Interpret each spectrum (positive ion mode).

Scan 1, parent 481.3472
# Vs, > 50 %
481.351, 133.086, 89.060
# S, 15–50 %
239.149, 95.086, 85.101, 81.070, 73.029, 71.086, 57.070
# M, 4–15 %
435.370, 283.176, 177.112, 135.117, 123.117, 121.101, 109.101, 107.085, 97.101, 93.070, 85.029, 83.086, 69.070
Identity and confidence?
Low-mass fragments fit 135.117 C10H15+, 123.117 C9H15+, 121.101 C9H13+, 109.101 C8H13+, 107.085 C8H11+, 97.101 C7H13+, 95.086 C7H11+, 93.070 C7H9+, 89.060 C4H9O2+, 85.101 C6H13+, 85.029 C4H5O2+, 83.086 C6H11+, 81.070 C6H9+, 73.029 C3H5O2+, 71.086 C5H11+, 69.070 C5H9+, 57.070 C4H9+. No confident formula. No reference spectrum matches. Retention 5.4 min.

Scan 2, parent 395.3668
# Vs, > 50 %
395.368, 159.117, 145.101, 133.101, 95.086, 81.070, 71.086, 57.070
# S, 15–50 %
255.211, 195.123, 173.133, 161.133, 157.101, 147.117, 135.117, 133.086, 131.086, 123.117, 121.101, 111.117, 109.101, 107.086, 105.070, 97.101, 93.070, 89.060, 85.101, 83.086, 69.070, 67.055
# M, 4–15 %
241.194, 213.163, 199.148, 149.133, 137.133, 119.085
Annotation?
C29H47+; most likely C29H50O2 as [M+H-2H2O]+. No structure assigned. Likely class: Steroids and steroid derivatives. (p = 0.86). Retention 5.4 min.
Annotated peaks: 395.368: C29H47+ (precursor); 255.211: C19H27+; 241.194: C18H25+; 213.163: C16H21+; 199.148: C15H19+; 173.133: C13H17+; 161.133: C12H17+; 159.117: C12H15+; 157.101: C12H13+; 149.133: C11H17+; 147.117: C11H15+; 145.101: C11H13+; 137.133: C10H17+; 135.117: C10H15+; 133.101: C10H13+; 131.086: C10H11+; 123.117: C9H15+; 121.101: C9H13+; 119.085: C9H11+; 111.117: C8H15+; 109.101: C8H13+; 107.086: C8H11+; 105.070: C8H9+; 97.101: C7H13+; 95.086: C7H11+; 93.070: C7H9+; 85.101: C6H13+; 83.086: C6H11+; 81.070: C6H9+; 71.086: C5H11+; 69.070: C5H9+; 67.055: C5H7+; 57.070: C4H9+

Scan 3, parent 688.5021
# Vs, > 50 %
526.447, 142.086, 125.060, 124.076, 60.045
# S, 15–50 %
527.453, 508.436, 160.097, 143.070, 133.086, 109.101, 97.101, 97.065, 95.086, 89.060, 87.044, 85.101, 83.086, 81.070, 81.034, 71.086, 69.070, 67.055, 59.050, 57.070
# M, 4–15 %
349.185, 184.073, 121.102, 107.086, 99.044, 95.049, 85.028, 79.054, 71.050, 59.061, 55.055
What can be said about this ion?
The ion is C37H70NO10+. Likely class: Glycerolipids. A better scan would help confirm this. (p = 0.93). Retention 5.4 min.
Annotated peaks: 526.447: C31H60NO5+; 508.436: C31H58NO4+; 349.185: C16H29O8+; 184.073: C9H12O4+•; 160.097: C7H14NO3+; 143.070: C7H11O3+; 125.060: C7H9O2+; 121.102: C9H13+; 109.101: C8H13+; 107.086: C8H11+; 99.044: C5H7O2+; 97.101: C7H13+; 97.065: C6H9O+; 95.086: C7H11+; 95.049: C6H7O+; 87.044: C4H7O2+; 85.101: C6H13+; 85.028: C4H5O2+; 83.086: C6H11+; 81.070: C6H9+; 81.034: C5H5O+; 79.054: C6H7+; 71.086: C5H11+; 71.050: C4H7O+; 69.070: C5H9+; 67.055: C5H7+; 59.050: C3H7O+; 57.070: C4H9+; 55.055: C4H7+

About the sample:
Sample origin: Homo sapiens
MS platform: Q Exactive
Study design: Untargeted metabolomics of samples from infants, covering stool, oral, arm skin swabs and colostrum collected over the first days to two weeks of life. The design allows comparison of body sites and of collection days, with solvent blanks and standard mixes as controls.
Extract: ethanol-water (9:1)
Time: day 4
Material: feces
Method: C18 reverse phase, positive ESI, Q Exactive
